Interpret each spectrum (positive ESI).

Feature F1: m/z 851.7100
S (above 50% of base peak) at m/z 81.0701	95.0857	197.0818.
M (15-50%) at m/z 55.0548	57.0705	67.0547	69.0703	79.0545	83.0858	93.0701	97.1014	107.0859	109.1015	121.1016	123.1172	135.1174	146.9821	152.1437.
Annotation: Small ions: 152.1437 C10H18N+, 135.1174 C10H15+, 123.1172 C9H15+, 121.1016 C9H13+, 109.1015 C8H13+, 107.0859 C8H11+, 97.1014 C7H13+, 95.0857 C7H11+, 93.0701 C7H9+, 83.0858 C6H11+, 81.0701 C6H9+, 79.0545 C6H7+, 69.0703 C5H9+, 67.0547 C5H7+, 57.0705 C4H9+, 55.0548 C4H7+. Retention 6.7 min.

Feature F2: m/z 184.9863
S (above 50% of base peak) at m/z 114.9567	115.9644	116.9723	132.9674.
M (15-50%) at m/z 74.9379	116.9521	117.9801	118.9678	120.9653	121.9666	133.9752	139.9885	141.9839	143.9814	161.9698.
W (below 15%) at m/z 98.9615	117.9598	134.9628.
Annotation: Likely inorganic or metal-containing ion. Confidence 0.80. Retention 6.7 min.

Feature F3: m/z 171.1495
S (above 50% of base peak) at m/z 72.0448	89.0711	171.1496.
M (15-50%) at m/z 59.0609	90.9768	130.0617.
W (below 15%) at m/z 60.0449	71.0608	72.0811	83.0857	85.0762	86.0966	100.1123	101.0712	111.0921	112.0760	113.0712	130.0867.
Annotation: C9H19N2O+; most likely C9H18N2O as [M+H]+. No structure assigned. Confidence 0.82. Retention 6.7 min.
Assigned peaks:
59.0609 = C2H7N2+ loss of C7H12O
60.0449 = C2H6NO+ loss of C7H13N
71.0608 = C3H7N2+ loss of C6H12O
72.0448 = C3H6NO+ loss of C6H13N
72.0811 = C4H10N+ loss of C5H9NO
83.0857 = C6H11+ loss of C3H8N2O
85.0762 = C4H9N2+ loss of C5H10O
86.0966 = C5H12N+ loss of C4H7NO
89.0711 = C3H9N2O+ loss of C6H10
100.1123 = C6H14N+ loss of C3H5NO
101.0712 = C4H9N2O+ loss of C5H10
111.0921 = C6H11N2+ loss of C3H8O
112.0760 = C6H10NO+ loss of C3H9N
113.0712 = C5H9N2O+ loss of C4H10
171.1496 = precursor

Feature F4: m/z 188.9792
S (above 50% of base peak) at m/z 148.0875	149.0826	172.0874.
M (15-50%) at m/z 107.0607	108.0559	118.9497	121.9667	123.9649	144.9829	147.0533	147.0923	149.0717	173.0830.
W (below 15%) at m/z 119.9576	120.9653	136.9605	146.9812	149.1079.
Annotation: Not annotated. Retention 6.8 min.

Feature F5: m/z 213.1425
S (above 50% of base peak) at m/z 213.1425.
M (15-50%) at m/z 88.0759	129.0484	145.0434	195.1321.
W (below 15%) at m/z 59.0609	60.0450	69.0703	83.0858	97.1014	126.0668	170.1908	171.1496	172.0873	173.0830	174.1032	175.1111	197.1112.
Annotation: Losses from the precursor: H2O to 195.1321. Small ions: 97.1014 C7H13+, 83.0858 C6H11+, 69.0703 C5H9+, 59.0609 C2H7N2+. Retention 6.8 min.

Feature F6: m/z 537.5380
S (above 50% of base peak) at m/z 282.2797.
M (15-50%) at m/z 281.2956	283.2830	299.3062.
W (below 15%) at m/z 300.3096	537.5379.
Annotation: [M+H]+ of C34H68N2O2; a weak lead is N-[2-(hexadecanoylamino)ethyl]hexadecanamide, CCCCCCCCCCCCCCCC(=O)NCCNC(=O)CCCCCCCCCCCCCCC or something close to it. Confidence 0.68. Retention 6.8 min.
Assigned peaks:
281.2956 = C18H37N2+
282.2797 = C18H36NO+
299.3062 = C18H39N2O+
537.5379 = precursor
Chance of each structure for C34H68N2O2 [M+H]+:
N-[2-(hexadecanoylamino)ethyl]hexadecanamide, CCCCCCCCCCCCCCCC(=O)NCCNC(=O)CCCCCCCCCCCCCCC 0.68
other 0.32

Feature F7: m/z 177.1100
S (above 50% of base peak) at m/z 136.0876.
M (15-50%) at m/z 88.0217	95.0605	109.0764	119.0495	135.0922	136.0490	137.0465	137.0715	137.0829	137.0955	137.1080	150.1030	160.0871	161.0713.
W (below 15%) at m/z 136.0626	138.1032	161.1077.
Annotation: Small ions: 138.1032 C7H12N3+, 109.0764 C6H9N2+, 95.0605 C5H7N2+. Retention 6.8 min.

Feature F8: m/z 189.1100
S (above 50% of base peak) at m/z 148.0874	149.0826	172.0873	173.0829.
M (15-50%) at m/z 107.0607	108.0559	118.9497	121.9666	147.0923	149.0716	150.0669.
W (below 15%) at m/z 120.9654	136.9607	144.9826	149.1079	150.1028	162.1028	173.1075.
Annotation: Small ions: 150.1028 C8H12N3+, 108.0559 C5H6N3+, 107.0607 C6H7N2+. Retention 6.8 min.

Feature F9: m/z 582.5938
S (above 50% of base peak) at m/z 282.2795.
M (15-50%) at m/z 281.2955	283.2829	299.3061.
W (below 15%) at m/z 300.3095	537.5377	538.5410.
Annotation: [M+NH4]+ of C36H72N2O2; probably N-[2-(hexadecanoylamino)ethyl]octadecanamide, CCCCCCCCCCCCCCCCCC(=O)NCCNC(=O)CCCCCCCCCCCCCCC or a near isomer. Confidence 0.72. Retention 6.8 min.
Assigned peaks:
281.2955 = C18H37N2+
282.2795 = C18H36NO+
299.3061 = C18H39N2O+
537.5377 = C34H69N2O2+ loss of C2H7N
Chance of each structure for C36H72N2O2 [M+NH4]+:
N-[2-(hexadecanoylamino)ethyl]octadecanamide, CCCCCCCCCCCCCCCCCC(=O)NCCNC(=O)CCCCCCCCCCCCCCC 0.72
other 0.28

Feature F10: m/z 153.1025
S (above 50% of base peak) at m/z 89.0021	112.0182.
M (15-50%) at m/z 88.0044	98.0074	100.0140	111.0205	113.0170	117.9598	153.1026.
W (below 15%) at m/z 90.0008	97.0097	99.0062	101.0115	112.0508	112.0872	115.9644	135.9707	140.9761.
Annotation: Small ions: 112.0872 C5H10N3+. Retention 6.9 min.

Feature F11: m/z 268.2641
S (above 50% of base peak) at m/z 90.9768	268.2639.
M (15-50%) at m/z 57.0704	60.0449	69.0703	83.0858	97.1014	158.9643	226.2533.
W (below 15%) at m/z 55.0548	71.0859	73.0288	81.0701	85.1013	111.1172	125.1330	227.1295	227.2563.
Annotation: Ion formula probably C17H34NO+. Confidence 0.80. Retention 6.9 min.
Assigned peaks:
55.0548 = C4H7+
57.0704 = C4H9+
60.0449 = C2H6NO+
69.0703 = C5H9+ loss of C12H25NO
71.0859 = C5H11+ loss of C12H23NO
83.0858 = C6H11+ loss of C11H23NO
85.1013 = C6H13+ loss of C11H21NO
97.1014 = C7H13+ loss of C10H21NO
111.1172 = C8H15+ loss of C9H19NO
125.1330 = C9H17+ loss of C8H17NO
226.2533 = C15H32N+ loss of C2H2O
268.2639 = precursor
Chance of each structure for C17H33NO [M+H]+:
N-[(E)-pentadec-2-enyl]acetamide, CCCCCCCCCCCCC=CCNC(C)=O 0.37
other 0.63

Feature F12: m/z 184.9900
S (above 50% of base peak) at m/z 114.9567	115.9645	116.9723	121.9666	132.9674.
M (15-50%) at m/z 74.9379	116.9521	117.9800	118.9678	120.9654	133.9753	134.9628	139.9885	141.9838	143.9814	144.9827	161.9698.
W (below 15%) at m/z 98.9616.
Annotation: Likely inorganic or metal-containing ion. Confidence 0.80. Retention 6.9 min.

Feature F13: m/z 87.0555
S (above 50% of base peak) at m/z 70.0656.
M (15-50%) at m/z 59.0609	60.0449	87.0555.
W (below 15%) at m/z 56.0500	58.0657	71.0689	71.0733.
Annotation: C3H7N2O+; most likely C3H6N2O as [M+H]+. No structure assigned. Retention 6.9 min.

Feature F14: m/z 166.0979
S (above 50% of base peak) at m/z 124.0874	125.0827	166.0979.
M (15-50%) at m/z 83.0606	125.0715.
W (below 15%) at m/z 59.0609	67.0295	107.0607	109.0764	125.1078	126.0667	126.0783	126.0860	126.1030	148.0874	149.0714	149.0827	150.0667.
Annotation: C8H12N3O+; most likely C8H11N3O as [M+H]+. No structure assigned. Confidence 0.87. Retention 7.0 min.
Assigned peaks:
59.0609 = C2H7N2+ loss of C6H5NO
83.0606 = C4H7N2+ loss of C4H5NO
107.0607 = C6H7N2+ loss of C2H5NO
109.0764 = C6H9N2+ loss of C2H3NO
124.0874 = C6H10N3+ loss of C2H2O
125.0715 = C6H9N2O+ loss of C2H3N
126.0667 = C5H8N3O+ loss of C3H4
148.0874 = C8H10N3+ loss of H2O
149.0714 = C8H9N2O+ loss of NH3
150.0667 = C7H8N3O+ loss of CH4
166.0979 = precursor
Chance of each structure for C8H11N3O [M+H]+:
N-(2,5-dimethylpyrimidin-4-yl)acetamide, CC(=O)Nc1nc(C)ncc1C (in silico) 0.09
CC(=O)Nc1cnc(C)nc1C (in silico) 0.04
CC(=O)Nc1nc(C)cnc1C (in silico) 0.04
other 0.83

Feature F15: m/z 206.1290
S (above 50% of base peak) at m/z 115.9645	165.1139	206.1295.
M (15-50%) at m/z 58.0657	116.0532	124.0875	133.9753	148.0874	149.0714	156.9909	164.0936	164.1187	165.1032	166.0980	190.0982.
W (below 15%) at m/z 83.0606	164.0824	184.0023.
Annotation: Losses from the precursor: C2H2O to 164.1187, C3H6 to 164.0824. Small ions: 166.0980 C8H12N3O+, 165.1139 C8H13N4+, 165.1032 C9H13N2O+, 164.1187 C9H14N3+, 164.0936 C7H10N5+, 148.0874 C8H10N3+, 124.0875 C6H10N3+, 83.0606 C4H7N2+, 58.0657 C3H8N+. Retention 7.0 min.

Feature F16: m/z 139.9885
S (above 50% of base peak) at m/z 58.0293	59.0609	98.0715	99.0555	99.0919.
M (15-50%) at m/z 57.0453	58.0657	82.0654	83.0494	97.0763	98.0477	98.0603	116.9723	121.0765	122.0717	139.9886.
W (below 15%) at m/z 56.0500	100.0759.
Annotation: Not annotated. Retention 7.0 min.

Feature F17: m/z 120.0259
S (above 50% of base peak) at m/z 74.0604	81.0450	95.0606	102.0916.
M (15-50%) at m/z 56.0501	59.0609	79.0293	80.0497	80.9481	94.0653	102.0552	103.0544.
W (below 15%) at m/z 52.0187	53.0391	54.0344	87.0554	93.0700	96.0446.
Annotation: No annotation. Retention 7.0 min.

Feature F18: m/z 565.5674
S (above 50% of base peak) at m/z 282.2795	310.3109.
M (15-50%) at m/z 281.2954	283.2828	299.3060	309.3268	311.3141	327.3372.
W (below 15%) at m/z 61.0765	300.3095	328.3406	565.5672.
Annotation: [M+H]+ of C36H72N2O2; probably N-[2-(hexadecanoylamino)ethyl]octadecanamide, CCCCCCCCCCCCCCCCCC(=O)NCCNC(=O)CCCCCCCCCCCCCCC or a near isomer. Likely class: Fatty Acyls. Confidence 0.73. Retention 7.0 min.
Assigned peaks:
281.2954 = C18H37N2+
282.2795 = C18H36NO+
299.3060 = C18H39N2O+
309.3268 = C20H41N2+
310.3109 = C20H40NO+
327.3372 = C20H43N2O+
565.5672 = precursor
Chance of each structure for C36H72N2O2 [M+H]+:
N-[2-(hexadecanoylamino)ethyl]octadecanamide, CCCCCCCCCCCCCCCCCC(=O)NCCNC(=O)CCCCCCCCCCCCCCC 0.73
other 0.27

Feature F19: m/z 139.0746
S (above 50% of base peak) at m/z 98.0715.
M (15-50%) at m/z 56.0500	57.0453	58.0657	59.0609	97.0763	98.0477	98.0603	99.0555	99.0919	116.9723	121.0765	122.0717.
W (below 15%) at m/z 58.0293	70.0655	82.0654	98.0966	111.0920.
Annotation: Small ions: 122.0717 C6H8N3+, 99.0555 C4H7N2O+, 98.0715 C4H8N3+, 98.0603 C5H8NO+, 97.0763 C5H9N2+, 82.0654 C5H8N+, 70.0655 C4H8N+, 59.0609 C2H7N2+, 58.0657 C3H8N+. Retention 7.1 min.

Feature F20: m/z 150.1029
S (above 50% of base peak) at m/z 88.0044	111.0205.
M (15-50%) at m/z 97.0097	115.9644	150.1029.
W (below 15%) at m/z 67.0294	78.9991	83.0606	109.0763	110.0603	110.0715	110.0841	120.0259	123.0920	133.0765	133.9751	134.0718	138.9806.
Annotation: Ion formula probably C8H12N3+. May be an in-source fragment. Much of the strong signal is not assigned to this ion. Retention 7.1 min.

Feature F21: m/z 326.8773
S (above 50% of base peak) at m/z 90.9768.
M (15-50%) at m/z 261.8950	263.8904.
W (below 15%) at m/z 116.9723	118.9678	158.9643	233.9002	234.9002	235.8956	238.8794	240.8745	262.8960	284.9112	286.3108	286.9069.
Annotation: Likely inorganic or metal-containing ion. Confidence 0.80. Retention 7.1 min.

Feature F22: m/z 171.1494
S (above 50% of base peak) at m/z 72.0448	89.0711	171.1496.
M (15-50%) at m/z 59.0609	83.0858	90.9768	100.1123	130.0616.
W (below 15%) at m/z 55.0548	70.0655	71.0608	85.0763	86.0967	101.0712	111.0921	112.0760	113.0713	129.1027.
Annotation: C9H19N2O+; most likely C9H18N2O as [M+H]+. No structure assigned. Confidence 0.82. Retention 7.1 min.
Assigned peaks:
55.0548 = C4H7+ loss of C5H12N2O
59.0609 = C2H7N2+ loss of C7H12O
70.0655 = C4H8N+ loss of C5H11NO
71.0608 = C3H7N2+ loss of C6H12O
72.0448 = C3H6NO+ loss of C6H13N
83.0858 = C6H11+ loss of C3H8N2O
85.0763 = C4H9N2+ loss of C5H10O
86.0967 = C5H12N+ loss of C4H7NO
89.0711 = C3H9N2O+ loss of C6H10
100.1123 = C6H14N+ loss of C3H5NO
101.0712 = C4H9N2O+ loss of C5H10
111.0921 = C6H11N2+ loss of C3H8O
112.0760 = C6H10NO+ loss of C3H9N
113.0713 = C5H9N2O+ loss of C4H10
129.1027 = C6H13N2O+ loss of C3H6
171.1496 = precursor
Chance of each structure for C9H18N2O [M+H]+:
3-Cyclohexyl-1,1-dimethylurea, CN(C)C(=O)NC1CCCCC1 0.08
3-amino-N-cyclohexylpropanamide, NCCC(=O)NC1CCCCC1 0.04
other 0.88

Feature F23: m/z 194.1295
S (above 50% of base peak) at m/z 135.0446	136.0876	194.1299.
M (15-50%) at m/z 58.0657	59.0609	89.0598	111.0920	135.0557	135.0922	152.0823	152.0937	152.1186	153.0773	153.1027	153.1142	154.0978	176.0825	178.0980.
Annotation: Ion formula probably C10H16N3O+. Confidence 0.52. Retention 7.1 min.
Assigned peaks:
58.0657 = C3H8N+ loss of C7H8N2O
59.0609 = C2H7N2+ loss of C8H9NO
111.0920 = C6H11N2+ loss of C4H5NO
135.0557 = C7H7N2O+ loss of C3H9N
135.0922 = C8H11N2+ loss of C2H5NO
136.0876 = C7H10N3+ loss of C3H6O
152.0823 = C7H10N3O+ loss of C3H6
152.1186 = C8H14N3+ loss of C2H2O
153.1027 = C8H13N2O+ loss of C2H3N
154.0978 = C7H12N3O+ loss of C3H4
178.0980 = C9H12N3O+ loss of CH4
194.1299 = precursor

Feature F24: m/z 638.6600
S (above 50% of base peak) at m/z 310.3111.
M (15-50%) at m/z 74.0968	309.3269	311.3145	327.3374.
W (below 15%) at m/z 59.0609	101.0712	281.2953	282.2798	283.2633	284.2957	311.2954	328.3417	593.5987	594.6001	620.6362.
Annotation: Small ions: 101.0712 C4H9N2O+, 74.0968 C4H12N+. Retention 7.1 min.

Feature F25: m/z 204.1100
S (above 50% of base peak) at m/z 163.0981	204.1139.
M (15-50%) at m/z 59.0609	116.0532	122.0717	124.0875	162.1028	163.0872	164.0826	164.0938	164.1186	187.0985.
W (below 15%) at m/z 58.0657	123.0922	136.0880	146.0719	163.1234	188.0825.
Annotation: Small ions: 164.1186 C9H14N3+, 124.0875 C6H10N3+, 123.0922 C7H11N2+, 122.0717 C6H8N3+, 59.0609 C2H7N2+, 58.0657 C3H8N+. Retention 7.1 min.

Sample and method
Organism: Mus musculus
Mass spectrometer: Q Exactive
Study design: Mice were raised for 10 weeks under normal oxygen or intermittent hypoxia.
Material: pulmonary artery
Study: 2017 Mouse intermittent hypoxia (IH) - Aorta & pulmonary artery
MassIVE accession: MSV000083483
